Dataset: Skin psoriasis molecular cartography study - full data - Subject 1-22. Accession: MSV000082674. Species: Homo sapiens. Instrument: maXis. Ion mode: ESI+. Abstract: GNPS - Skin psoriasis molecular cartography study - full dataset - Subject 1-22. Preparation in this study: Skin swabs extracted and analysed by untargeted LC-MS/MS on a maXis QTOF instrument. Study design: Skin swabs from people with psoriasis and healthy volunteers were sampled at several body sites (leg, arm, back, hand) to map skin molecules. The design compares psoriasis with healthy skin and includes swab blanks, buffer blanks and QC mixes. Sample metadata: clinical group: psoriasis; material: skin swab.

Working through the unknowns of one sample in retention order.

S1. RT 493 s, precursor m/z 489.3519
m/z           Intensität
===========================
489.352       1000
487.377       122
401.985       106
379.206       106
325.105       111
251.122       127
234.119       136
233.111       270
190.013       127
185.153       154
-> Tentative composition C28H50NaO5+. A better scan would help confirm this. Much of the strong signal is not assigned to this ion.

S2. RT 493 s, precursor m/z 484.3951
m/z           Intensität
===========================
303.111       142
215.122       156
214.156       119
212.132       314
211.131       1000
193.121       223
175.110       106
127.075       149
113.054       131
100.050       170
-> Tentative composition C28H54NO5+. A better scan would help confirm this.
Fragment ions: 127.075 C7H11O2+ | 175.110 C12H15O+ | 193.121 C12H17O2+ | 211.131 C12H19O3+

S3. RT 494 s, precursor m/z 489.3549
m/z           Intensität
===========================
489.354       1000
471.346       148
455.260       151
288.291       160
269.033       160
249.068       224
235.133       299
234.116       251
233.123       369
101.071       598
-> Tentative composition C30H49O5+. A better scan would help confirm this.

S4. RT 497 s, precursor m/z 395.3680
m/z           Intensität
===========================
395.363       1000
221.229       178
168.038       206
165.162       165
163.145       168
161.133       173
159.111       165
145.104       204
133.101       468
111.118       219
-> Low-mass fragments fit 161.133 C12H17+, 133.101 C10H13+.

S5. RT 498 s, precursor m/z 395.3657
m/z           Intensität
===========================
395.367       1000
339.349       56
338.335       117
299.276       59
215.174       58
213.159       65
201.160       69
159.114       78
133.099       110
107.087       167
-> Composition C29H47+; not identified further. A better scan would help confirm this.

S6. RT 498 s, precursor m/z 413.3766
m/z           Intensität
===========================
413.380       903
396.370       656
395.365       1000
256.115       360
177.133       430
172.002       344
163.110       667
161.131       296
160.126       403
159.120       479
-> Tentative composition C29H49O+. Much of the strong signal is not assigned to this ion.

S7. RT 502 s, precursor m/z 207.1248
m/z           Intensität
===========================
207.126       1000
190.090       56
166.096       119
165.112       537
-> C10H15N4O+; most likely C10H14N4O as [M+H]+. No structure assigned. A better scan would help confirm this.
Fragment ions: 165.112 C8H13N4+ (C2H2O lost) | 207.126 C10H15N4O+ (precursor)

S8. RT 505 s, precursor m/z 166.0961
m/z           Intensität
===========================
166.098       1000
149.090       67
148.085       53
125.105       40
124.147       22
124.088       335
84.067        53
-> Tentative composition C8H12N3O+. A better scan would help confirm this.
Fragment ions: 124.088 C6H10N3+ (C2H2O lost) | 166.098 C8H12N3O+ (precursor)

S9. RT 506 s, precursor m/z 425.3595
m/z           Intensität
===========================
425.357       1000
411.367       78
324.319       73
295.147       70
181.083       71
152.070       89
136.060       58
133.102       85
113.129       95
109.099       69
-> Tentative composition C24H50NaO4+. This ion alone may not settle the call.

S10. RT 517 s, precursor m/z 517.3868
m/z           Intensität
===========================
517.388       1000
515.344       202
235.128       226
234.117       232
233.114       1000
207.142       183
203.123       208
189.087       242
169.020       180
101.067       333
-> Composition C30H54NaO5+; not identified further. A better scan would help confirm this. Much of the strong signal is not assigned to this ion.

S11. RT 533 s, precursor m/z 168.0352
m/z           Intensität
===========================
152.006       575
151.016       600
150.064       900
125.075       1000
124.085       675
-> Tentative composition C5H6N5S+. A better scan would help confirm this.

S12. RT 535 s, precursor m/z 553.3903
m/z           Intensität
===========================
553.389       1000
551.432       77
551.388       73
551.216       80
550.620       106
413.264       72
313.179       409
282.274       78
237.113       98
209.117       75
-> [M+Na]+ of C33H54O5; a weak lead is vitamin e succinate, Cc1c(C)c2c(c(C)c1OC(=O)CCC(=O)O)CCC(C)(CCCC(C)CCCC(C)CCCC(C)C)O2 or something close to it. A better scan would help confirm this.
Fragment ions: 209.117 C12H17O3+ | 237.113 C13H17O4+ | 413.264 C24H38NaO4+ | 553.389 C33H54NaO5+ (precursor)
Ranked candidates for C33H54O5 [M+Na]+: 0.52 vitamin e succinate, Cc1c(C)c2c(c(C)c1OC(=O)CCC(=O)O)CCC(C)(CCCC(C)CCCC(C)CCCC(C)C)O2 | 0.48 other

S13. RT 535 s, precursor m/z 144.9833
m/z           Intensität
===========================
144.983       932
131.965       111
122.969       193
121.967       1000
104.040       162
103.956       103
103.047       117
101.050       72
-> Tentative composition C5H2N2NaS+. A better scan would help confirm this. Much of the strong signal is not assigned to this ion.

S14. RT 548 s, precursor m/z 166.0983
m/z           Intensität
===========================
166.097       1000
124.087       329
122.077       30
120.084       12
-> C8H12N3O+; most likely C8H11N3O as [M+H]+. No structure assigned. A better scan would help confirm this.
Fragment ions: 124.087 C6H10N3+ (C2H2O lost) | 166.097 C8H12N3O+ (precursor)

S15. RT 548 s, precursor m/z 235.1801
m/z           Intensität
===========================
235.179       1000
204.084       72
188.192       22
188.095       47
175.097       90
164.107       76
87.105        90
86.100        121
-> Tentative composition C14H23N2O+.

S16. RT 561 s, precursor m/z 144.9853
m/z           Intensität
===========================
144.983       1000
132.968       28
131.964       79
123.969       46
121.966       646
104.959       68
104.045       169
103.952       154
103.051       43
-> Reads as inorganic or metal-containing ion. A better scan would help confirm this.

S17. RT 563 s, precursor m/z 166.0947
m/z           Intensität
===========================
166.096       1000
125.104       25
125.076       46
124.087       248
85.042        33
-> Tentative composition C6H13N3NaO+. A better scan would help confirm this.
Fragment ions: 124.087 C6H10N3+ (H3NaO lost) | 166.096 C6H13N3NaO+ (precursor)

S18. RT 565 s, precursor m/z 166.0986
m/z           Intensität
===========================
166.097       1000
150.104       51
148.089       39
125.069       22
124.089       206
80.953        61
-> Losses from the precursor: H2O to 148.089, C2H2O to 124.089.

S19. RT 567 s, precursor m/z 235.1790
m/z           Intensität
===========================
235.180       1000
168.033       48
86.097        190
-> C14H23N2O+; most likely C14H22N2O as [M+H]+. No structure assigned. A better scan would help confirm this.
Fragment ions: 86.097 C5H12N+ | 235.180 C14H23N2O+ (precursor)

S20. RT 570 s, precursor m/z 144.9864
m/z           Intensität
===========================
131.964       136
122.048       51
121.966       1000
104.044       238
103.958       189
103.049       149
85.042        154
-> Reads as inorganic or metal-containing ion.

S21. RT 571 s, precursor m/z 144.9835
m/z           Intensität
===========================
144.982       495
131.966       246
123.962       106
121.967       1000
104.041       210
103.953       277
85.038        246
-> Tentative composition C5H2N2NaS+. A better scan would help confirm this. Much of the strong signal is not assigned to this ion.

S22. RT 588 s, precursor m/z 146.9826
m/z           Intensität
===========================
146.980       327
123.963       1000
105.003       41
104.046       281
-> Reads as inorganic or metal-containing ion.

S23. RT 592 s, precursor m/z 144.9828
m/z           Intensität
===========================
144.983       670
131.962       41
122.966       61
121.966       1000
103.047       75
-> Tentative composition C5H2N2NaS+. A better scan would help confirm this. Much of the strong signal is not assigned to this ion.
